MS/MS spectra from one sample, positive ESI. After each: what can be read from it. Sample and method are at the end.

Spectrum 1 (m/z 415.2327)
strong (>30%): 175.148 [C13H19+] 119.084 [C9H11+]
medium (5-30%): 105.068 235.171 133.100 [C10H13+] 413.253 81.068 233.190 91.051 121.101 [C9H13+] 147.114 120.088 93.068 293.216
What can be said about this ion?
Best ion formula, uncertain: C21H35O8+. This scan alone may not settle the call. Estimated probability 0.77. tR 244 s.

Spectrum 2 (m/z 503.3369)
strong (>30%): 203.179 [C15H23+] 457.329 [C29H45O4+ (loss of CH2O2)] 439.322 501.319 411.325 [C28H43O2+ (loss of C2H4O4)]
medium (5-30%): 191.146 95.084 [C7H11+] 175.148 [C13H19+] 189.128 189.166 395.330 [C28H43O+ (loss of C2H4O5)] 243.180 107.085 [C8H11+] 201.163 [C15H21+]
Which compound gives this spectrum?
Tentatively Medicagenic acid, CC1(C)CCC2(C(=O)O)CCC3(C)C(=CCC4C5(C)CC(O)C(O)C(C)(C(=O)O)C5CCC43C)C2C1 (C30H46O6, [M+H]+). Estimated probability 0.57. tR 245 s.
Possible structures for C30H46O6 [M+H]+ (probability): Medicagenic acid, CC1(C)CCC2(C(=O)O)CCC3(C)C(=CCC4C5(C)CC(O)C(O)C(C)(C(=O)O)C5CCC43C)C2C1, p=57% | other, p=43%

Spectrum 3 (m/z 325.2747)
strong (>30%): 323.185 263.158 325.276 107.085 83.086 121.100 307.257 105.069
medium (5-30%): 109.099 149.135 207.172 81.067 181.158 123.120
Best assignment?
Best ion formula, uncertain: C20H37O3+. Much of the strong signal is not assigned to this ion. tR 248 s.

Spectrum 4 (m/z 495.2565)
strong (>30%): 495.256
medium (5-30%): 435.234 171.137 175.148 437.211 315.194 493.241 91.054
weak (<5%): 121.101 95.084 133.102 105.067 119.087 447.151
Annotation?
Best ion formula, uncertain: C24H40NaO9+. This scan alone may not settle the call. tR 248 s.

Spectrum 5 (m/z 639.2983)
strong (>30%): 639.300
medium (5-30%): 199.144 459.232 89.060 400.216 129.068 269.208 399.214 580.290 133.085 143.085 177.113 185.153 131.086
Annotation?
Neutral losses: C6H12O6 to 459.232. By mass alone: 143.085 C11H11+, 89.060 C4H9O2+. Often a marker: 89.060 (polyethylene glycol unit); isomers are possible. tR 248 s.

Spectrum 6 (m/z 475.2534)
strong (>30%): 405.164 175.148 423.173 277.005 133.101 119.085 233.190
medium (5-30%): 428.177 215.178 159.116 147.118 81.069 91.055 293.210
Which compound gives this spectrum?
Best ion formula, uncertain: C23H39O10+. This ion alone may not settle the call. tR 248 s.

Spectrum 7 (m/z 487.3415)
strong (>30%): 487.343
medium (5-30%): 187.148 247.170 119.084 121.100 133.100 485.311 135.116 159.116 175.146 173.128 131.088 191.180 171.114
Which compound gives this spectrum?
By mass alone: 159.116 C12H15+, 135.116 C10H15+, 133.100 C10H13+, 121.100 C9H13+, 119.084 C9H11+. tR 250 s.

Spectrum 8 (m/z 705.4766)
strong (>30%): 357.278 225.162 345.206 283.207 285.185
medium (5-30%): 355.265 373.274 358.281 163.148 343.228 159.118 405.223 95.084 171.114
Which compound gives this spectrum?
By mass alone: 163.148 C12H19+. tR 254 s.

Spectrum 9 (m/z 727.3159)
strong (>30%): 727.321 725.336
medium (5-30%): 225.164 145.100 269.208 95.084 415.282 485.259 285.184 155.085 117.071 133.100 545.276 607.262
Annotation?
By mass alone: 155.085 C12H11+, 145.100 C11H13+, 133.100 C10H13+. tR 254 s.

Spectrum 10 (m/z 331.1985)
strong (>30%): 95.083 81.068 149.131 [C11H17+ (loss of C6H11N2NaO3)]
medium (5-30%): 93.069 [C7H9+] 109.101 [C8H13+] 105.068 [C8H9+] 91.052 151.148 195.139 149.062 97.102 143.075 209.158 315.148
Which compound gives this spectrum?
Best ion formula, uncertain: C17H28N2NaO3+. Estimated probability 0.61. tR 254 s.

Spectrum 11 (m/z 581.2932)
strong (>30%): 581.293 [C28H46NaO11+ (precursor)]
medium (5-30%): 171.138 [C10H19O2+] 201.163 [C15H21+] 521.271 261.184 [C17H25O2+] 117.070 [C9H9+] 579.276 87.044 [C4H7O2+] 523.253 159.116 [C12H15+] 401.230 [C22H34NaO5+ (loss of C6H12O6)] 341.205 [C20H30NaO3+] 133.099 119.086 [C9H11+]
Annotation?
Best ion formula, uncertain: C28H46NaO11+. This scan alone may not settle the call. Estimated probability 0.81. tR 257 s.

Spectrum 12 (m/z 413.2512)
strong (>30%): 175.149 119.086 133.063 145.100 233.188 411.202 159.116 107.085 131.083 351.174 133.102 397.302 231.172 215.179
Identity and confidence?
The ion is C22H37O7+. This scan alone may not settle the call. tR 258 s.

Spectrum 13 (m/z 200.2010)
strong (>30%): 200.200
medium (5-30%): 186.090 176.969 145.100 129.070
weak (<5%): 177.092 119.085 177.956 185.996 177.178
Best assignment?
Best ion formula, uncertain: C12H26NO+. tR 261 s.

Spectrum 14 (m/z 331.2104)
strong (>30%): 95.085 [C7H11+] 151.147 [C11H19+ (loss of C6H12O6)] 109.099
medium (5-30%): 81.070 [C6H9+] 93.069 [C7H9+] 271.187 107.085 [C8H11+] 211.169 [C13H23O2+ (loss of C4H8O4)] 97.101 [C7H13+] 96.090 133.103 152.149 149.136
weak (<5%): 82.071
Identity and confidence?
Best ion formula, uncertain: C17H31O6+. Estimated probability 0.68. tR 262 s.

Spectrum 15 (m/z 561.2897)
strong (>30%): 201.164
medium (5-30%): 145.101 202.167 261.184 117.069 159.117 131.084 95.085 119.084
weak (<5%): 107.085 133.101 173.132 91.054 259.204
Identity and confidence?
By mass alone: 145.101 C11H13+, 131.084 C10H11+, 119.084 C9H11+, 117.069 C9H9+, 95.085 C7H11+. tR 262 s.

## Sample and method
Organism or sample type: Homo sapiens
MS platform: maXis
Method: maXis QTOF LC-MS
Treatment: diet with more than 30 types of plants
Study: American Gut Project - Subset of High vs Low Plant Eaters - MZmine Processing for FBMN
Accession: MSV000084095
